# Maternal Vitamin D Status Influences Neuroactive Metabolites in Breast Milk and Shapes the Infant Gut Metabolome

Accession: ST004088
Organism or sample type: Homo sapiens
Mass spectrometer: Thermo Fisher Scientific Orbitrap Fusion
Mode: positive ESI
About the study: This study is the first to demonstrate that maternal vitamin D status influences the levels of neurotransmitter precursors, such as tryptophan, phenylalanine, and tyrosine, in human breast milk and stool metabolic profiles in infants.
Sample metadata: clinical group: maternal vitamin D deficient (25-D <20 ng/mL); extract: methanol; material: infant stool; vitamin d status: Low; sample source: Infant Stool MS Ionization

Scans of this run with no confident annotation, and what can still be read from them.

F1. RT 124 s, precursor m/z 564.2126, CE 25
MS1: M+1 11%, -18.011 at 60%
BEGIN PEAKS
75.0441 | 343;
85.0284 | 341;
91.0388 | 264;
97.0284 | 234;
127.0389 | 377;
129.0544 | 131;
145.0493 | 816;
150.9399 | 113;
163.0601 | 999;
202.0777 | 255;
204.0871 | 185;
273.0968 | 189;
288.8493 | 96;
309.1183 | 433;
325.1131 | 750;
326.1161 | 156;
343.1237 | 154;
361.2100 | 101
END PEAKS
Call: Low-mass fragments fit 163.0601 C6H11O5+, 145.0493 C6H9O4+, 129.0544 C6H9O3+, 127.0389 C6H7O3+, 97.0284 C5H5O2+, 91.0388 C3H7O3+, 85.0284 C4H5O2+, 75.0441 C3H7O2+. Possible markers: 163.0601 (hexose oxonium). Formula: undetermined. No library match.

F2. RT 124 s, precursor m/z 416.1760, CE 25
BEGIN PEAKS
68.0768 | 45;
85.0286 | 57 [C4H5O2+];
90.0550 | 999 [C3H8NO2+];
91.0582 | 53;
118.0861 | 132 [C5H12NO2+];
120.0655 | 71 [C4H10NO3+];
126.0548 | 60 [C6H8NO2+];
129.0548 | 93 [C6H9O3+];
137.8920 | 49;
174.9515 | 47;
186.0759 | 52 [C8H12NO4+];
202.0777 | 144;
204.0867 | 60 [C8H14NO5+];
262.1855 | 49;
408.7504 | 58;
416.1773 | 131 [C15H30NO12+ precursor]
END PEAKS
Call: Tentatively NC(COC1C(CO)OC(O)C(O)C1O)COC1C(CO)OC(O)C(O)C1O or a related isomer (C15H29NO12, [M+H]+). A better scan would help confirm this. (p = 0.58) The spectrum may be mixed.
Possible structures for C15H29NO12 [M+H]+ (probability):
- NC(COC1C(CO)OC(O)C(O)C1O)COC1C(CO)OC(O)C(O)C1O 0.58
- other 0.42

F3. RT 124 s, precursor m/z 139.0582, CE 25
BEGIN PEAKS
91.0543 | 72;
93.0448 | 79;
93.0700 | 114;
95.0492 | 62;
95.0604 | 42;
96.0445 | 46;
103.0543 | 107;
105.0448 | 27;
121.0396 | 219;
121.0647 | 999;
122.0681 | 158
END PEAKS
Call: Ion formula C7H8NO2+; adduct and structure open. The selected precursor is its M+1 isotope peak. The spectrum may be mixed.

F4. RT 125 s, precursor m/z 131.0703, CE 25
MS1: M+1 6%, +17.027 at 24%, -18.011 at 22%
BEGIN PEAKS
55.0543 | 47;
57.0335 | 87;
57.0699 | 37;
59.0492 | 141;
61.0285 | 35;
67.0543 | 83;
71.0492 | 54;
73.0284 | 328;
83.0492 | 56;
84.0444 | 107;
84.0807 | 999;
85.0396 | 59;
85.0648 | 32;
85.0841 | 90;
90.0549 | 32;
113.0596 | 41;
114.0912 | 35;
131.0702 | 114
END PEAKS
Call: Low-mass fragments fit 85.0396 C3H5N2O+, 84.0444 C4H6NO+, 83.0492 C5H7O+, 73.0284 C3H5O2+, 71.0492 C4H7O+, 67.0543 C5H7+, 59.0492 C3H7O+, 57.0335 C3H5O+. Formula: undetermined. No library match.

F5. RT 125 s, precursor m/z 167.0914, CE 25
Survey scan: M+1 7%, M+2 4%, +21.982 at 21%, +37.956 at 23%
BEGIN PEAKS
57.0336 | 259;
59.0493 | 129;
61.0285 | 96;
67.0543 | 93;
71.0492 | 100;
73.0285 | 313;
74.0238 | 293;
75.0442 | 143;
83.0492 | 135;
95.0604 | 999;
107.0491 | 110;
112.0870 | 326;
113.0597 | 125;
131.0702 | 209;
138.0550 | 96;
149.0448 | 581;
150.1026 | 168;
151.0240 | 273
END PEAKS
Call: Ion formula probably C6H15O5+. Some main peaks are unassigned, so the spectrum may be mixed.

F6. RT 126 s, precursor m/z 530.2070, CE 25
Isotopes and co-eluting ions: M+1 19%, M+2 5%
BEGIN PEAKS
126.0549 | 261 [C6H8NO2+];
138.0550 | 128 [C7H8NO2+];
144.0654 | 105 [C6H10NO3+];
168.0655 | 75 [C8H10NO3+];
186.0760 | 295 [C8H12NO4+];
187.0795 | 23;
204.0866 | 999 [C8H14NO5+];
205.0901 | 73;
350.1443 | 82 [C14H24NO9+];
366.1394 | 73 [C14H24NO10+];
384.1501 | 97 [C14H26NO11+]
END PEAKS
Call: C20H36NO15+; most likely C20H35NO15 as [M+H]+. No structure assigned. (p = 0.95).
Possible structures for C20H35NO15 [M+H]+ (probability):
- Glycan A-Trisaccharide, CC(=O)NC1C(OC2C(O)C(CO)OC(O)C2OC2OC(C)C(O)C(O)C2O)OC(CO)C(O)C1O 0.21
- globo-H, CC(=O)NC1C(O)OC(CO)C(O)C1OC1OC(CO)C(O)C(O)C1OC1OC(C)C(O)C(O)C1O 0.10
- Glycan Le-X Trisaccharide, CC(=O)NC1C(O)OC(CO)C(OC2OC(CO)C(O)C(O)C2O)C1OC1OC(C)C(O)C(O)C1O 0.05
- Glycan Le-A Trisaccharide, CC(=O)NC1C(O)OC(CO)C(OC2OC(C)C(O)C(O)C2O)C1OC1OC(CO)C(O)C(O)C1O 0.04
- other 0.60

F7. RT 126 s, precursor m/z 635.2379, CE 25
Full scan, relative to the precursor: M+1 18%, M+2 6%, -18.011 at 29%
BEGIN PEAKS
85.0285 | 366 [C4H5O2+];
91.0390 | 194 [C3H7O3+];
97.0285 | 179 [C5H5O2+];
111.0442 | 129 [C6H7O2+];
127.0390 | 400 [C6H7O3+];
129.0547 | 148 [C6H9O3+];
130.0498 | 100;
145.0495 | 826 [C6H9O4+];
147.0650 | 93 [C6H11O4+];
147.1126 | 123;
148.0603 | 527;
163.0601 | 999 [C6H11O5+];
255.0862 | 118 [C12H15O6+];
273.0967 | 173 [C12H17O7+];
293.1230 | 113 [C12H21O8+];
309.1181 | 360 [C12H21O9+];
325.1129 | 556 [C12H21O10+];
343.1236 | 147 [C12H23O11+]
END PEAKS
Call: C24H43O19+; most likely C24H42O19 as [M+H]+. No structure assigned. (p = 0.77)

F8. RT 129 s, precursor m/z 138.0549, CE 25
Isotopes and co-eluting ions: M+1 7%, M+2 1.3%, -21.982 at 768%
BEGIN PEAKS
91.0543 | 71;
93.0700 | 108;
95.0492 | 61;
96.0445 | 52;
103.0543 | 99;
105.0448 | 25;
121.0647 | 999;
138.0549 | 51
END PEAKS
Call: Ion formula C7H8NO2+; adduct and structure open. May be an in-source fragment. Some main peaks are unassigned, so the spectrum may be mixed.

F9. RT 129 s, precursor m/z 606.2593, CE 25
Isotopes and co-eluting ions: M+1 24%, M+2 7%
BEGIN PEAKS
75.0442 | 228 [C3H7O2+];
85.0285 | 348 [C4H5O2+];
91.0391 | 180 [C3H7O3+];
97.0285 | 133 [C5H5O2+];
111.0440 | 92 [C6H7O2+];
118.0862 | 894 [C5H12NO2+];
127.0390 | 364 [C6H7O3+];
129.0546 | 90 [C6H9O3+];
145.0495 | 771 [C6H9O4+];
163.0601 | 999 [C6H11O5+];
202.0777 | 81;
204.0866 | 72 [C8H14NO5+];
255.0860 | 91 [C12H15O6+];
273.0970 | 128 [C12H17O7+];
309.1181 | 333 [C12H21O9+];
321.0504 | 76;
325.1130 | 585 [C12H21O10+];
343.1237 | 208 [C12H23O11+]
END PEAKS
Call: Ion formula probably C23H44NO17+. (p = 0.50)

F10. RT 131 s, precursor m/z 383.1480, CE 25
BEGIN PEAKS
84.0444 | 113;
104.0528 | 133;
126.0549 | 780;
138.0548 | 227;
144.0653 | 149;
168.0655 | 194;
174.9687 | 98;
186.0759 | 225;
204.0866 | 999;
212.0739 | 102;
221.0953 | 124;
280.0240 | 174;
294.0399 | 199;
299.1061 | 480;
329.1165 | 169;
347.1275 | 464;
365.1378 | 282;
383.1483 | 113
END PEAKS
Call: Mass differences fit H2O to 365.1378, 2 H2O to 347.1275, 3 H2O to 329.1165, C6H10O5 to 221.0953. Low-mass fragments fit 168.0655 C8H10NO3+, 144.0653 C6H10NO3+, 138.0548 C7H8NO2+, 126.0549 C6H8NO2+, 84.0444 C4H6NO+. Formula: undetermined. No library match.

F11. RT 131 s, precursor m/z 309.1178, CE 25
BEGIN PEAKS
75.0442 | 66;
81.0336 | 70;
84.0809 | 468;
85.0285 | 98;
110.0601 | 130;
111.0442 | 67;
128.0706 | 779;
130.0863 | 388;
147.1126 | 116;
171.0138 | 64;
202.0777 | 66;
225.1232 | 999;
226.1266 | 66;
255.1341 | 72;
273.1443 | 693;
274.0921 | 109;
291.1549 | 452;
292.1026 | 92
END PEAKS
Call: Low-mass fragments fit 147.1126 C6H15N2O2+, 130.0863 C6H12NO2+, 128.0706 C6H10NO2+, 111.0442 C6H7O2+, 110.0601 C6H8NO+, 85.0285 C4H5O2+, 84.0809 C5H10N+, 81.0336 C5H5O+, 75.0442 C3H7O2+. Possible markers: 84.0809 (lysine or pipecolate immonium). Formula: undetermined. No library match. The spectrum may be mixed.

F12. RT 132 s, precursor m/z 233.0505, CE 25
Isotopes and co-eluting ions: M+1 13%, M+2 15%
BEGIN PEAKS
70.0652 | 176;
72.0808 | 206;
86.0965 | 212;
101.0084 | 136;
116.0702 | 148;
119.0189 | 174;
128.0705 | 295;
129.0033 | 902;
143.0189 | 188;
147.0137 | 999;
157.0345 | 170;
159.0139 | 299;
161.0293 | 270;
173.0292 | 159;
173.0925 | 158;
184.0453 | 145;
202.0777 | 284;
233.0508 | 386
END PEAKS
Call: Mass differences fit C2H4O2 to 173.0292, C5H8O4 to 101.0084. Formula: undetermined. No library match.

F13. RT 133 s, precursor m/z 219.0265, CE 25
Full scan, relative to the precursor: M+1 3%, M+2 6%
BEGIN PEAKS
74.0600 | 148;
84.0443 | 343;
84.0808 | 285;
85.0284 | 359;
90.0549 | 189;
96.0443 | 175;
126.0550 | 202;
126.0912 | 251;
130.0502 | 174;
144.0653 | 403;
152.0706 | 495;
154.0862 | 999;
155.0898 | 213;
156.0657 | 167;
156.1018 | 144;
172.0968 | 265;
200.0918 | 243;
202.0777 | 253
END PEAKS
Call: Low-mass fragments fit 130.0502 C5H8NO3+, 90.0549 C3H8NO2+, 85.0284 C4H5O2+, 84.0443 C4H6NO+, 74.0600 C3H8NO+. Possible markers: 84.0443 (glutamate or glutamine fragment). Formula: undetermined. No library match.

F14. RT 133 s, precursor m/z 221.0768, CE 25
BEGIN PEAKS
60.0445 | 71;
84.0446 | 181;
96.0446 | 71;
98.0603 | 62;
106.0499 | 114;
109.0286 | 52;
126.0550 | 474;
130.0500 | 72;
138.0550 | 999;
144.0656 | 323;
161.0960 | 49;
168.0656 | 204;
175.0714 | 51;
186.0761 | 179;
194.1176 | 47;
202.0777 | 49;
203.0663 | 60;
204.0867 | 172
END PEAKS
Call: Ion formula probably C7H13N2O6+. The spectrum may be mixed.

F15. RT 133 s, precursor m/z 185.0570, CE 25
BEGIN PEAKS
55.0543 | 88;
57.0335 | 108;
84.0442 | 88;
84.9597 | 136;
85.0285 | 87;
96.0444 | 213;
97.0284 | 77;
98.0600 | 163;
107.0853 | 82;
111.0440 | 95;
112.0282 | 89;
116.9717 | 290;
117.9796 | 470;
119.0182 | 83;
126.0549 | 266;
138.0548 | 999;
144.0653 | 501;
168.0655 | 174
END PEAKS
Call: Low-mass fragments fit 138.0548 C7H8NO2+, 126.0549 C6H8NO2+, 111.0440 C6H7O2+, 98.0600 C5H8NO+, 97.0284 C5H5O2+, 96.0444 C5H6NO+, 85.0285 C4H5O2+, 84.0442 C4H6NO+, 57.0335 C3H5O+, 55.0543 C4H7+. Formula: undetermined. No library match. The spectrum may be mixed.

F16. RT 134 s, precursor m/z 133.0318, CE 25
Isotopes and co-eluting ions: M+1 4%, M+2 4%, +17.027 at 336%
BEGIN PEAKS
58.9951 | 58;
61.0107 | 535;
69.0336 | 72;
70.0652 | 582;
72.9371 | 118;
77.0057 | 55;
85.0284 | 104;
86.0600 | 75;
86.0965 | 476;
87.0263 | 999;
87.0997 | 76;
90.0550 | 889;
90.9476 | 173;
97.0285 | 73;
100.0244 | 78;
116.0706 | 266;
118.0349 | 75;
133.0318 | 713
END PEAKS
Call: Mass differences fit CH2O2 to 87.0263, CH4S to 85.0284. Low-mass fragments fit 85.0284 C4H5O2+, 69.0336 C4H5O+. Formula: undetermined. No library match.

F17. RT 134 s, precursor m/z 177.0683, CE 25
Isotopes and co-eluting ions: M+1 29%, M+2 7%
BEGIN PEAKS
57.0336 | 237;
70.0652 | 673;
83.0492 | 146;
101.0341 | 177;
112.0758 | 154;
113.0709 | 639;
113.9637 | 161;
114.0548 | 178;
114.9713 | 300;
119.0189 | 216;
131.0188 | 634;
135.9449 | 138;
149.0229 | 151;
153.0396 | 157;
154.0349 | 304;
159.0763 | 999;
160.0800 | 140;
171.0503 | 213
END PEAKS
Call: Low-mass fragments fit 114.0548 C5H8NO2+, 113.0709 C5H9N2O+, 112.0758 C6H10NO+, 101.0341 C3H5N2O2+, 83.0492 C5H7O+, 70.0652 C4H8N+, 57.0336 C3H5O+. Possible markers: 70.0652 (proline immonium). Formula: undetermined. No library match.

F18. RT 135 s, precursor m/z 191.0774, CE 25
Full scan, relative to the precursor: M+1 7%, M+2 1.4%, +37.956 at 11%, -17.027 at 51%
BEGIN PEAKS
55.9345 | 32;
59.0604 | 35;
70.0288 | 100 [C3H4NO+];
74.0237 | 61 [C2H4NO2+];
76.0393 | 57 [C2H6NO2+];
84.0446 | 31;
85.0397 | 409 [C3H5N2O+];
88.0394 | 51 [C3H6NO2+];
91.9555 | 47;
102.0661 | 57 [C3H8N3O+ (C2H3NO3 lost)];
105.0658 | 61 [C3H9N2O2+ (C2H2N2O2 lost)];
114.9714 | 156;
126.9716 | 52;
131.0450 | 999 [C4H7N2O3+ (CH4N2O lost)];
145.0607 | 130;
167.0551 | 47;
169.0344 | 40;
174.0509 | 80 [C5H8N3O4+ (NH3 lost)]
END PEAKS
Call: C5H11N4O4+; most likely C5H10N4O4 as [M+H]+. No structure assigned. Likely class: Carboxylic acids and derivatives. (p = 0.89).
Possible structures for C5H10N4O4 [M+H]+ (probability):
- 2,3-bis(carbamoylamino)propanoic acid, NC(=O)NCC(NC(N)=O)C(=O)O (in silico) 0.11
- NC(=O)NC(=O)NCC(N)C(=O)O (in silico) 0.09
- other 0.80

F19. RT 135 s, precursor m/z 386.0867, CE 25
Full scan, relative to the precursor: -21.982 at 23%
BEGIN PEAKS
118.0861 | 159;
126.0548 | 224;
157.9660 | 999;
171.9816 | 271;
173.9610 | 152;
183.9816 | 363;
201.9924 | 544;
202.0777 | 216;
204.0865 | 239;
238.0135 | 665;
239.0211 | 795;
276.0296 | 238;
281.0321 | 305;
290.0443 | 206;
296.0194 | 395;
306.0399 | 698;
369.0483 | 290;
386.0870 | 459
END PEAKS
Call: Low-mass fragments fit 126.0548 C6H8NO2+, 118.0861 C5H12NO2+. Formula: undetermined. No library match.

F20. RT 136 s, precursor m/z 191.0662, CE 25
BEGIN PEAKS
59.0606 | 38;
70.0287 | 62 [C3H4NO+];
74.0237 | 58 [C2H4NO2+];
76.0393 | 71 [C2H6NO2+];
85.0396 | 450 [C3H5N2O+];
88.0393 | 65 [C3H6NO2+];
91.9555 | 59;
102.0662 | 39;
104.0656 | 48;
105.0658 | 62 [C3H9N2O2+ (C3H2O3 lost)];
114.9714 | 184;
126.9715 | 52;
131.0450 | 999 [C4H7N2O3+ (C2H4O2 lost)];
145.0606 | 94 [C5H9N2O3+ (CH2O2 lost)];
149.9609 | 41;
167.0555 | 60;
169.0345 | 56;
174.0510 | 71
END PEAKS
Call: C6H11N2O5+; most likely C6H10N2O5 as [M+H]+. No structure assigned. (p = 0.78) The spectrum may be mixed.

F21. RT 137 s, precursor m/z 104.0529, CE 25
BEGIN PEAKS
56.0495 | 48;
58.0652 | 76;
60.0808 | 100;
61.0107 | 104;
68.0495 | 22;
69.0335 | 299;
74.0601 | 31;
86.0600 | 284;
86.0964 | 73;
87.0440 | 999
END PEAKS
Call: Ion formula C4H10NS+; adduct and structure open. May be an in-source fragment. Some main peaks are unassigned, so the spectrum may be mixed. The spectrum may be mixed.

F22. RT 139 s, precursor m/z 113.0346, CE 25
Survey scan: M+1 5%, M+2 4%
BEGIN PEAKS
55.0543 | 22;
57.0336 | 13 [C3H5O+ (CN2O lost)];
67.0543 | 28;
68.0496 | 12;
70.0288 | 320 [C3H4NO+ (HNCO lost)];
70.0652 | 14;
71.0603 | 20;
81.0448 | 15;
83.0491 | 22;
83.0605 | 15;
95.0127 | 14;
95.0240 | 45 [C4H3N2O+ (H2O lost)];
95.0492 | 18;
95.0604 | 130;
96.0080 | 278 [C4H2NO2+ (NH3 lost)];
96.0636 | 12;
96.0809 | 11;
113.0345 | 999 [C4H5N2O2+ precursor]
END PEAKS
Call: Likely Uracil, O=c1cc[nH]c(=O)[nH]1 or a close isomer (C4H4N2O2, [M+H]+). (p = 0.78).
Possible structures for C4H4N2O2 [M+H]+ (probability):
- Uracil, O=c1cc[nH]c(=O)[nH]1 0.39
- other 0.61

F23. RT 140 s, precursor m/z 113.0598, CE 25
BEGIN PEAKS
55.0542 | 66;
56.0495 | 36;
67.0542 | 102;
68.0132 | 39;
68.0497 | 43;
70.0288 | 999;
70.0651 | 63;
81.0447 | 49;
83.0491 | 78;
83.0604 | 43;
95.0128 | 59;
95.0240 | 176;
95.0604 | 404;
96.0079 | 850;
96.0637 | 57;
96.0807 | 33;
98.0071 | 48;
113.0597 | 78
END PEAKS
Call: Ion formula probably C6H9O2+. The call may need more than this one scan. The spectrum may be mixed.

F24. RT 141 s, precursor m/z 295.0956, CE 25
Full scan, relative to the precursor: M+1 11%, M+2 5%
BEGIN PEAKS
74.0238 | 277 [C2H4NO2+];
75.0264 | 155 [C3H7S+];
84.0445 | 51 [C4H6NO+];
102.0550 | 122 [C4H8NO2+];
130.0499 | 65 [C5H8NO3+];
131.0161 | 26;
149.0266 | 152 [C5H9O3S+];
166.0533 | 999 [C5H12NO3S+];
167.0564 | 40;
168.0655 | 165 [C8H10NO3+];
185.0920 | 52 [C8H13N2O3+];
202.0777 | 27;
213.0868 | 32;
214.0710 | 52 [C9H12NO5+ (CH7NOS lost)];
231.0973 | 130 [C9H15N2O5+ (CH4OS lost)];
232.0637 | 55 [C9H14NO4S+ (CH5NO2 lost)];
295.0958 | 248 [C10H19N2O6S+ precursor]
END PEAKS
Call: Tentatively gamma-Glutamyl-methionine sulfoxide, C[S+]([O-])CCC(NC(=O)CCC(N)C(=O)O)C(=O)O (C10H18N2O6S, [M+H]+). (p = 0.54).
Possible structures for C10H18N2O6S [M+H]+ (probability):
- gamma-Glutamyl-methionine sulfoxide, C[S+]([O-])CCC(NC(=O)CCC(N)C(=O)O)C(=O)O 0.54
- C[S+]([O-])CCC(NC(=O)C(N)CCC(=O)O)C(=O)O 0.04
- other 0.42

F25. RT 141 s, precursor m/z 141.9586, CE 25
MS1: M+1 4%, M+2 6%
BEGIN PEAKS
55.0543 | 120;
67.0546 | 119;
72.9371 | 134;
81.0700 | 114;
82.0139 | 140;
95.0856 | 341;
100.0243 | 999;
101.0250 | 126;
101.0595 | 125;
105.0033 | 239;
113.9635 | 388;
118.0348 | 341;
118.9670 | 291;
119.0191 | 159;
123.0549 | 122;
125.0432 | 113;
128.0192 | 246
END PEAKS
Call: Likely inorganic or metal-containing ion. A better scan would help confirm this. (p = 0.78)
